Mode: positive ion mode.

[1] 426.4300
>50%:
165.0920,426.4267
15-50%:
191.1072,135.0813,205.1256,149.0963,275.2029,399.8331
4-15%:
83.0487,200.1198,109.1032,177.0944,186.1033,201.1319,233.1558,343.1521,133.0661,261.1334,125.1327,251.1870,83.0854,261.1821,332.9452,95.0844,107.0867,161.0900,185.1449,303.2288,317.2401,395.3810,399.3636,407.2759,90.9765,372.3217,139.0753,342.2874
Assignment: Formula candidates: C27H56NO2+, score 0.55. The first would be C27H55NO2 as [M+H]+. Under C27H56NO2+: assigned ions: 125.1327 C9H17+, 83.0854 C6H11+, 83.0487 C5H7O+. Retention time: 9.5 min.

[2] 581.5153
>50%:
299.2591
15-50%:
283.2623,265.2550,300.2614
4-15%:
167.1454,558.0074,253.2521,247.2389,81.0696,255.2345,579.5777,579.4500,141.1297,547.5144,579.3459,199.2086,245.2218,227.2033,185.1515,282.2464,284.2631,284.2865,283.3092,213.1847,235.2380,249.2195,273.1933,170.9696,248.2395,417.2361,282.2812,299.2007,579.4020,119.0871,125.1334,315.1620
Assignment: Tentative composition C36H69O5+. Retention time: 9.5 min.
Peak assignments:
m/z 299.2591 C18H35O3+
m/z 283.2623 C18H35O2+
m/z 253.2521 C17H33O+
m/z 213.1847 C13H25O2+
m/z 125.1334 C9H17+
m/z 81.0696 C6H9+

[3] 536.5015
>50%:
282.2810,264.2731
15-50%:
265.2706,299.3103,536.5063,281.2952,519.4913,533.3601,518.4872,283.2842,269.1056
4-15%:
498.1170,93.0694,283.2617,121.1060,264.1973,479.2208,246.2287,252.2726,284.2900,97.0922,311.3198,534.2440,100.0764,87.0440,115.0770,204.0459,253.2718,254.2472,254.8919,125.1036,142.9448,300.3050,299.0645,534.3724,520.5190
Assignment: Ion C34H66NO3+, likely [M+H]+ of C34H65NO3; structure open. Much of the strong signal is not assigned to this ion. Retention time: 9.5 min.

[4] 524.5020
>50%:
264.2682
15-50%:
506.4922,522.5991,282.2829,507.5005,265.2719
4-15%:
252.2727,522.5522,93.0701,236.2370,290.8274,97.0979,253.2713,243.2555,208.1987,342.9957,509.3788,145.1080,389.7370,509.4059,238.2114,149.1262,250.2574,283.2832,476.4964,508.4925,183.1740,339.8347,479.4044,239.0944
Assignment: Ion C33H66NO3+, likely [M+H]+ of C33H65NO3; structure open. Class: Sphingolipids. (p = 0.97). Retention time: 9.5 min.
Peak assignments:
m/z 506.4922 C33H64NO2+
m/z 264.2682 C18H34N+
m/z 236.2370 C16H30N+
m/z 183.1740 C12H23O+
m/z 93.0701 C7H9+

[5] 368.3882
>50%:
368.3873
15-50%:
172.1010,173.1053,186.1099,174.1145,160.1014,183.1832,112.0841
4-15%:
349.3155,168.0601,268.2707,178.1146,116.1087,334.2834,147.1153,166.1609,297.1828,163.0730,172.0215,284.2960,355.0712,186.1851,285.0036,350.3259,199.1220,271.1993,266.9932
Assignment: Tentative composition C24H50NO+. This scan alone may not settle the call. Much of the strong signal is not assigned to this ion. Retention time: 9.5 min.

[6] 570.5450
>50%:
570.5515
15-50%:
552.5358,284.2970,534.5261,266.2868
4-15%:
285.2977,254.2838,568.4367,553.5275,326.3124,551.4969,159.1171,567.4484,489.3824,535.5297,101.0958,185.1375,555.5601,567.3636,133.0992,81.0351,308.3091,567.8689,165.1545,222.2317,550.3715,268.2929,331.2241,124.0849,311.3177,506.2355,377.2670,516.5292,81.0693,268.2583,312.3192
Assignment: Losses from the precursor: H2O to 552.5358, 2 H2O to 534.5261. By mass alone: 159.1171 C12H15+, 81.0693 C6H9+. Retention time: 9.6 min.

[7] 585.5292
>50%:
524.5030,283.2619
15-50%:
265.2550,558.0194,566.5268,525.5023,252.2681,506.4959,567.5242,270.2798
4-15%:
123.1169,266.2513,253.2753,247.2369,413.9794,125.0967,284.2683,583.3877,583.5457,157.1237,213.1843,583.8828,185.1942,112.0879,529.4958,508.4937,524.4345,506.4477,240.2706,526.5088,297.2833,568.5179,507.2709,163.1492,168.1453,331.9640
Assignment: Tentative composition C35H70NO5+. The selected precursor is its M+1 isotope peak. (p = 0.80). Retention time: 9.6 min.

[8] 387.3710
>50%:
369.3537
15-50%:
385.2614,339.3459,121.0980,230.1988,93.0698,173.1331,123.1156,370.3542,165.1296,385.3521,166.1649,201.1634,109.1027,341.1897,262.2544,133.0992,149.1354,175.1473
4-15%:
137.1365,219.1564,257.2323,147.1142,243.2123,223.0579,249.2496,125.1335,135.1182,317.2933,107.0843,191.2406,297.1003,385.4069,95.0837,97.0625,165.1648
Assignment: By mass alone: 173.1331 C13H17+, 165.1648 C12H21+, 125.1335 C9H17+, 93.0698 C7H9+. Retention time: 9.6 min.

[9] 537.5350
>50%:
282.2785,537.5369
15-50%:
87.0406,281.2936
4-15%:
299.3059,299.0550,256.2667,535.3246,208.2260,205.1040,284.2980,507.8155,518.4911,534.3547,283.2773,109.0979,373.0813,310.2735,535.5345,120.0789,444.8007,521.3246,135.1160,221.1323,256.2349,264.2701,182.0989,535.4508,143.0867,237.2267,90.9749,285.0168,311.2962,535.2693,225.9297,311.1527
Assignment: Tentative composition C34H69N2O2+. Class: Fatty Acyls. (p = 0.83). Retention time: 9.6 min.
Peak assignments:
m/z 537.5369 C34H69N2O2+ (precursor)
m/z 311.2962 C20H39O2+
m/z 310.2735 C19H36NO2+
m/z 299.3059 C18H39N2O+
m/z 282.2785 C18H36NO+
m/z 264.2701 C18H34N+
m/z 135.1160 C10H15+
Candidates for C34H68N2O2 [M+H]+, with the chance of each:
N-[2-(hexadecanoylamino)ethyl]hexadecanamide, CCCCCCCCCCCCCCCC(=O)NCCNC(=O)CCCCCCCCCCCCCCC, p=0.21
2-hexyl-N-[2-(2-hexyldecanoylamino)ethyl]decanamide, CCCCCCCCC(CCCCCC)C(=O)NCCNC(=O)C(CCCCCC)CCCCCCCC, p=0.04
none of these, p=0.75

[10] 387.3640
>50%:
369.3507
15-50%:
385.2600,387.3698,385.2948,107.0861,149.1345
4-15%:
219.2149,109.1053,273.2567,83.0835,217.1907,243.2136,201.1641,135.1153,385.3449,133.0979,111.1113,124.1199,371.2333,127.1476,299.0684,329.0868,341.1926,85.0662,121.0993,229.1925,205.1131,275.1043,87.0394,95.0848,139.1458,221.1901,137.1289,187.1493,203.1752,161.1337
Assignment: Tentative composition C27H47O+. Retention time: 9.6 min.

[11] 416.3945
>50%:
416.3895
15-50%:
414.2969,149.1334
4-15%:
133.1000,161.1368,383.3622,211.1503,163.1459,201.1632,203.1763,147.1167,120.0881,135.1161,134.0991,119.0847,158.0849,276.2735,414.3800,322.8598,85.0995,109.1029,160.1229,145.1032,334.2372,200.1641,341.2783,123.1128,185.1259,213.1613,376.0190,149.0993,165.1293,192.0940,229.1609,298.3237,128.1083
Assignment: By mass alone: 149.1334 C11H17+, 147.1167 C11H15+. Retention time: 9.6 min.

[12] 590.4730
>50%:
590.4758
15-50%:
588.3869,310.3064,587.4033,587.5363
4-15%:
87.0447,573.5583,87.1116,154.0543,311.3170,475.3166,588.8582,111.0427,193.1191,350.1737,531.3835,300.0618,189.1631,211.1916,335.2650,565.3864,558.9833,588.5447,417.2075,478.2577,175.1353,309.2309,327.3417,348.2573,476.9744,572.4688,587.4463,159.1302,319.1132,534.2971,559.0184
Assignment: Tentative composition C34H65NNaO5+. This ion alone may not settle the call. Retention time: 9.7 min.

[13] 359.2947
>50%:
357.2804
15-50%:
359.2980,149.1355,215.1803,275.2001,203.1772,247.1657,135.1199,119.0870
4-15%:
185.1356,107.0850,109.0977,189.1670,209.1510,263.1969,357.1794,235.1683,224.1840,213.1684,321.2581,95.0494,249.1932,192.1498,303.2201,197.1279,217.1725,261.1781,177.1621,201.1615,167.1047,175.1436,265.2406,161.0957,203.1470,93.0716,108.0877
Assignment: Tentative composition C24H39O2+. Retention time: 9.8 min.

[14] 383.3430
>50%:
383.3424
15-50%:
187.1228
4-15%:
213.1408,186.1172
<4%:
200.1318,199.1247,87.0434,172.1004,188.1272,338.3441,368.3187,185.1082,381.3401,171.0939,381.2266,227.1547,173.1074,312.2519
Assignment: Tentative composition C26H43N2+. This scan alone may not settle the call. (p = 0.82). Retention time: 9.8 min.
Peak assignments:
m/z 383.3424 C26H43N2+ (precursor)
m/z 227.1547 C15H19N2+
m/z 200.1318 C13H16N2+•
m/z 187.1228 C12H15N2+
m/z 185.1082 C12H13N2+
m/z 173.1074 C11H13N2+

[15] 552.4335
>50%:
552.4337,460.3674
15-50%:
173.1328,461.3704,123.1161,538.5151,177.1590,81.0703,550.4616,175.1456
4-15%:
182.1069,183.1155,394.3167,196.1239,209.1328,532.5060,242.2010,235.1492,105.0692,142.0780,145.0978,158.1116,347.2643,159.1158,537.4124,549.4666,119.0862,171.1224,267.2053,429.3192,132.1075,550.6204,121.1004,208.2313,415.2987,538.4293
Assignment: Losses from the precursor: C3H9NO2 to 461.3704. By mass alone: 173.1328 C13H17+, 123.1161 C9H15+, 119.0862 C9H11+, 105.0692 C8H9+, 81.0703 C6H9+. Retention time: 9.8 min.

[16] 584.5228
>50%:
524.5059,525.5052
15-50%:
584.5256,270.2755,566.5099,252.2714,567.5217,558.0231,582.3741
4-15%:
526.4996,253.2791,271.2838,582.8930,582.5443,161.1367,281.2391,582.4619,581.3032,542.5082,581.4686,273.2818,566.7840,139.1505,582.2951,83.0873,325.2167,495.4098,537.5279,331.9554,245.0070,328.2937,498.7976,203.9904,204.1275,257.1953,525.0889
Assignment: Tentative composition C35H70NO5+. Retention time: 9.8 min.

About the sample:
Organism or sample type: Homo sapiens
Mass spectrometer: maXis impact HD
This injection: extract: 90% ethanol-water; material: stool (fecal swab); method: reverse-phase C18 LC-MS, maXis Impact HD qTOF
Project: American Gut Phase 1 - Metabolomics
